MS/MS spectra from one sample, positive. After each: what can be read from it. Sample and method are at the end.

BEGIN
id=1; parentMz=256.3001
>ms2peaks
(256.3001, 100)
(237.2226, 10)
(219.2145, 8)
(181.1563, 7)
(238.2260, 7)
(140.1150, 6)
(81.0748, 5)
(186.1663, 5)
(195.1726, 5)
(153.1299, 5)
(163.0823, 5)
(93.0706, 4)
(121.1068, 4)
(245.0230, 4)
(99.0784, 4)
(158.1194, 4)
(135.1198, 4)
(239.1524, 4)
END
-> Ion formula probably C17H38N+. tR 356 s.

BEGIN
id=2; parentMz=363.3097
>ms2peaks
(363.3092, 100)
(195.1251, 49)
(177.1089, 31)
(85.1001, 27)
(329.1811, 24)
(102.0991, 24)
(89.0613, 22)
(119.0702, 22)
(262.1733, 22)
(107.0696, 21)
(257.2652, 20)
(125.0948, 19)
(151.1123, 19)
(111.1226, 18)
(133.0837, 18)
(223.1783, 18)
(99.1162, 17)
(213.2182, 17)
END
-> The ion is C20H43O5+. A better scan would help confirm this. Some main peaks are unassigned, so the spectrum may be mixed. tR 415 s.

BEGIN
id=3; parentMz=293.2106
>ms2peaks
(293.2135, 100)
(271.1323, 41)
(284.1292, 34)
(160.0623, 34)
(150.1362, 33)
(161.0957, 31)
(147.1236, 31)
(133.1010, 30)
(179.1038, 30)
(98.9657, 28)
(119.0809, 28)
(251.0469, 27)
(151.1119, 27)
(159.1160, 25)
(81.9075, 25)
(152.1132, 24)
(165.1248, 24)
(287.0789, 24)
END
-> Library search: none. No formula scored well. Small ions: 151.1119 C10H15O+, 147.1236 C5H15N4O+, 133.1010 C10H13+. tR 349 s.

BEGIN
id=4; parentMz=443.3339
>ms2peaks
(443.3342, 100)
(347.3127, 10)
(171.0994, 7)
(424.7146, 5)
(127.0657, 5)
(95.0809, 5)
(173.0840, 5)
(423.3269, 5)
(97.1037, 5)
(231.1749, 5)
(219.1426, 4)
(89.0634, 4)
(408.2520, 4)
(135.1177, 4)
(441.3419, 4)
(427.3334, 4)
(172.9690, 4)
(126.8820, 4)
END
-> Ion formula probably C23H48NaO6+. This ion alone may not settle the call. tR 424 s.

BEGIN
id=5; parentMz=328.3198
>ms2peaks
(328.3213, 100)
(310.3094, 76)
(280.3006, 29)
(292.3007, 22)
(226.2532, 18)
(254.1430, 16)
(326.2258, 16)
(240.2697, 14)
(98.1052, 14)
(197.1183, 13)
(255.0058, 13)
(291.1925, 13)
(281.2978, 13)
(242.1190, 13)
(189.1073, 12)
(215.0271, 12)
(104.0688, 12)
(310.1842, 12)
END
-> The ion is C20H42NO2+. A better scan would help confirm this. tR 379 s.

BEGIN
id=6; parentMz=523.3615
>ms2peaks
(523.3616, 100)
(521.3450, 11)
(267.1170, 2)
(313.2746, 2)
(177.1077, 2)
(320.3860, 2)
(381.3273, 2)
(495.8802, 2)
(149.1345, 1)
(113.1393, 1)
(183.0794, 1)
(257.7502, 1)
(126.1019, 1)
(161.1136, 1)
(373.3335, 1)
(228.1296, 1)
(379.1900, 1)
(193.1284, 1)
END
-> Ion formula probably C28H52NaO7+. This ion alone may not settle the call. tR 485 s.

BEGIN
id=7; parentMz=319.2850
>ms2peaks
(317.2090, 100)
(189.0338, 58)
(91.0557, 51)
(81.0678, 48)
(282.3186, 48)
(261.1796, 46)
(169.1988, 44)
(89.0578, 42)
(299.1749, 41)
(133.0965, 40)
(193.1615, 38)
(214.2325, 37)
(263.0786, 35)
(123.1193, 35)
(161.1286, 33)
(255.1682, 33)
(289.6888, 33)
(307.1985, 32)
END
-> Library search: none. No formula scored well. tR 376 s.

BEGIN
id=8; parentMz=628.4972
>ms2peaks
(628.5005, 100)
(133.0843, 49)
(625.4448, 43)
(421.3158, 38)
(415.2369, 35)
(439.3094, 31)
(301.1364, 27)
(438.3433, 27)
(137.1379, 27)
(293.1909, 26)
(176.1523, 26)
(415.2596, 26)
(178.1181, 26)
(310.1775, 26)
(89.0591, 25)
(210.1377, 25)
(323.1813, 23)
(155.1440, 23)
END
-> Ion formula probably C32H70NO10+. A better scan would help confirm this. tR 447 s.

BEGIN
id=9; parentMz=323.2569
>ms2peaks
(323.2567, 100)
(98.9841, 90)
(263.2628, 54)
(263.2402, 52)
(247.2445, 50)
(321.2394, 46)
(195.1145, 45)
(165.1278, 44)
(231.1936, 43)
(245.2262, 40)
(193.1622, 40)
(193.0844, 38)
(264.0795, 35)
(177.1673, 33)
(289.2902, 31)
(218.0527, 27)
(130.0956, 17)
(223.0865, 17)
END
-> Ion formula probably C20H35O3+. A better scan would help confirm this. Some main peaks are unassigned, so the spectrum may be mixed. tR 455 s.

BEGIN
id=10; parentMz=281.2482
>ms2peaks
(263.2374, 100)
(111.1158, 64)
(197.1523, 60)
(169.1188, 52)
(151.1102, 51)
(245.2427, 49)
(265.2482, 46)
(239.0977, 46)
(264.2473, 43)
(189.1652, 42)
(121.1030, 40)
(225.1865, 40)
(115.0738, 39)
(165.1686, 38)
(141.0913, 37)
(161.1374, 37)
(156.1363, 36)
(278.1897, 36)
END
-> The ion is C18H33O2+. Some main peaks are unassigned, so the spectrum may be mixed. tR 455 s.

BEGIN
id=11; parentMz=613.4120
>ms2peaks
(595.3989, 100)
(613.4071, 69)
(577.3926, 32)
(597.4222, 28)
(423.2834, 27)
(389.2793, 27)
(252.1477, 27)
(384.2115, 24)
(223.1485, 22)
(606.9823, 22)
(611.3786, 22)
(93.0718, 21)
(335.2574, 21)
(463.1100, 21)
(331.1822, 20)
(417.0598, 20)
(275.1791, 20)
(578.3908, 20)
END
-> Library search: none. No formula scored well. Precursor loses H2O to 595.3989. tR 393 s.

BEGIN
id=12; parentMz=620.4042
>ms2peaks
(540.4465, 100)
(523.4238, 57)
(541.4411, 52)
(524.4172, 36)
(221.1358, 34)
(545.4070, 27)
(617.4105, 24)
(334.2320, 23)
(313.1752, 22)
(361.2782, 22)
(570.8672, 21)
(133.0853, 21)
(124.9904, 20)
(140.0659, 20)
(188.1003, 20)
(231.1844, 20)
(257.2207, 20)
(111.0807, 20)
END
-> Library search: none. No formula scored well. Precursor loses SO3 to 540.4465. Small ions: 111.0807 C7H11O+. tR 433 s.

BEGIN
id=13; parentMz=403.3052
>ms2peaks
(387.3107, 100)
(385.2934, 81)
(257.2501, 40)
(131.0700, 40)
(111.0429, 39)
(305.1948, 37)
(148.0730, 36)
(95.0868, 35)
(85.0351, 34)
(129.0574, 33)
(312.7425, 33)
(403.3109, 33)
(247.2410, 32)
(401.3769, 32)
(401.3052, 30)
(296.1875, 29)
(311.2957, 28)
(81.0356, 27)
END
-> Fragment formulas: 385.2934 C22H41O5+, 311.2957 C20H39O2+, 305.1948 C15H29O6+, 131.0700 C6H11O3+. Ion formula probably C22H43O6+. Some main peaks are unassigned, so the spectrum may be mixed. tR 426 s.

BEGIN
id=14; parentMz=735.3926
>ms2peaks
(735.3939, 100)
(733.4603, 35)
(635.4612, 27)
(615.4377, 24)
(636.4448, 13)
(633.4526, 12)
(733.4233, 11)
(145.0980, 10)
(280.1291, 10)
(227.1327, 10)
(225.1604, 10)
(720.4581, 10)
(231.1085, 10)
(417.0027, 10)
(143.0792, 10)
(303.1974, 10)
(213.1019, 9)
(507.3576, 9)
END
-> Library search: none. No formula scored well. tR 436 s.

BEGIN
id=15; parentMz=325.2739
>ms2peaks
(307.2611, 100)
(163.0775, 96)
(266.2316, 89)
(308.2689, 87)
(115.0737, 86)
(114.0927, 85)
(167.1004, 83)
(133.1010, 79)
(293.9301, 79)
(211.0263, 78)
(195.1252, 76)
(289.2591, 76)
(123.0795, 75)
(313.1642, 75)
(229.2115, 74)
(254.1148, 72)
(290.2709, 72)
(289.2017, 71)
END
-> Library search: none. No formula scored well. tR 364 s.

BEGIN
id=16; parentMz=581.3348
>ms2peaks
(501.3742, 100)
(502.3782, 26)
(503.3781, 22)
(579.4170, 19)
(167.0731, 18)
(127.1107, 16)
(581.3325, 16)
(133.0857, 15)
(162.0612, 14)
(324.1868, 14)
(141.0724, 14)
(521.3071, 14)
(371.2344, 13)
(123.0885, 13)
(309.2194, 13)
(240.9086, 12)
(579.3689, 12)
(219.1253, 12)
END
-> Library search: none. No formula scored well. Small ions: 133.0857 C6H13O3+. tR 432 s.

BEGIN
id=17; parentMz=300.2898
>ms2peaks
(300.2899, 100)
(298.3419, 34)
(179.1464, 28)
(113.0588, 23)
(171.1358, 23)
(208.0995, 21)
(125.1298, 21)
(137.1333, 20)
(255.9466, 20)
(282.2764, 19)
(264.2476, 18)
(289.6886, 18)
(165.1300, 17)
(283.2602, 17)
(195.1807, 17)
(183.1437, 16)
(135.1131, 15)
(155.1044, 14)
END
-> Main product ions: 137.1333 C10H17+, 113.0588 C6H9O2+. The ion is C18H38NO2+. Some main peaks are unassigned, so the spectrum may be mixed. tR 420 s.

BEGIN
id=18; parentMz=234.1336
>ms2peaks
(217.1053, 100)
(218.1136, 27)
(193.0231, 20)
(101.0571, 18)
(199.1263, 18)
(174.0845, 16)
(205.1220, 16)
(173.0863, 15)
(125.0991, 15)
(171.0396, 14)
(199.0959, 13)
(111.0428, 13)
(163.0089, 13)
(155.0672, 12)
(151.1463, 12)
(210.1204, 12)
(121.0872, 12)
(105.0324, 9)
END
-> The ion is C10H20NO5+. tR 319 s.

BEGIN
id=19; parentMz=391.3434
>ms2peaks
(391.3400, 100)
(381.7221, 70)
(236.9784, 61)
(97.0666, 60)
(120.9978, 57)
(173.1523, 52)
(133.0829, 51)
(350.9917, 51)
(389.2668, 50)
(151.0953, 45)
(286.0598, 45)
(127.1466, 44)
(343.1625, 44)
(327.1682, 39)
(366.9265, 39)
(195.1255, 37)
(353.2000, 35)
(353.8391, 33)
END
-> Ion formula probably C22H47O5+. A better scan would help confirm this. Some main peaks are unassigned, so the spectrum may be mixed. tR 460 s.

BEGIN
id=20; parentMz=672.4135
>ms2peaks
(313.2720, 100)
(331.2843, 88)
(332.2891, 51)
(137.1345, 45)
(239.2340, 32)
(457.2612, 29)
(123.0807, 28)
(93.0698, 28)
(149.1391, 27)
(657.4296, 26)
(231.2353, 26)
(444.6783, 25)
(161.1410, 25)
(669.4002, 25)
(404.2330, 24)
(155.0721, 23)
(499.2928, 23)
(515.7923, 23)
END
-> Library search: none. No formula scored well. Small ions: 149.1391 C5H17N4O+, 123.0807 C8H11O+, 93.0698 C7H9+. tR 358 s.

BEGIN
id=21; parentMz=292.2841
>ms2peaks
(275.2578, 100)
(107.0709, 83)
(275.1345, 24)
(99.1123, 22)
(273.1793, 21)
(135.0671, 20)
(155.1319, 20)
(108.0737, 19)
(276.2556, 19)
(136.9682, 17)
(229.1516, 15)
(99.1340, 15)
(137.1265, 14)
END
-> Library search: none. No formula scored well. Precursor loses NH3 to 275.2578. Small ions: 107.0709 C4H11O3+. tR 416 s.

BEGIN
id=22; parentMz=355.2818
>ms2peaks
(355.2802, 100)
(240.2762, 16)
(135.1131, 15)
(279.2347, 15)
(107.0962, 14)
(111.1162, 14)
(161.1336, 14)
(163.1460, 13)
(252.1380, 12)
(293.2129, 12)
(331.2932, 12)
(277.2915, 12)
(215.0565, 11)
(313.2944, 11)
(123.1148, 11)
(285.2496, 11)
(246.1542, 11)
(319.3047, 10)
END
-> Ion formula probably C19H40NaO4+. This ion alone may not settle the call. tR 421 s.

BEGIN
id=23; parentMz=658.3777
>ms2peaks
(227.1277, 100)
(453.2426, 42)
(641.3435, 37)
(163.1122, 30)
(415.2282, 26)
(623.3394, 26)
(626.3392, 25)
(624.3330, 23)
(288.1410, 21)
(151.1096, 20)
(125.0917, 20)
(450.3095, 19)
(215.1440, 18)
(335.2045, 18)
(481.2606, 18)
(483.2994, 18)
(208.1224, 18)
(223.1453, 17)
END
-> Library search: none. No formula scored well. Precursor loses H2O + NH3 to 623.3394. Small ions: 163.1122 C11H15O+. tR 345 s.

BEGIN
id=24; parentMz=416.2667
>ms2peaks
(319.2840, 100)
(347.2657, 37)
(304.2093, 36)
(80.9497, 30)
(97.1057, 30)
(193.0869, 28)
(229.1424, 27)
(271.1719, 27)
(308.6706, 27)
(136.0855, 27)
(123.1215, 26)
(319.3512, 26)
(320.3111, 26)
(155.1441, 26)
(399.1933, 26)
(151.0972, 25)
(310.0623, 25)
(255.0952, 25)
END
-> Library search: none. No formula scored well. tR 376 s.

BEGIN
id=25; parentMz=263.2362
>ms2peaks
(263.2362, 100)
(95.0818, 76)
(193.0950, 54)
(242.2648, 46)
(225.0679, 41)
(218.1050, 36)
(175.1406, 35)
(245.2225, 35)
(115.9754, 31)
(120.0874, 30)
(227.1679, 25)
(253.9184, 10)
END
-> Ion formula probably C18H31O+. This ion alone may not settle the call. Some main peaks are unassigned, so the spectrum may be mixed. tR 387 s.

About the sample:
Organism: Homo sapiens
Acquired on: maXis
Study design: Skin swabs from a single volunteer were collected at psoriasis lesions and at nearby healthy skin to compare skin metabolites. The design is a pilot observational comparison of lesional versus healthy skin, with blanks and empty swabs.
Extract: ethanol-water (1:1)
Material: skin swab
Clinical group: psoriasis
Method: C18 reverse phase, ESI positive, maXis
Dataset: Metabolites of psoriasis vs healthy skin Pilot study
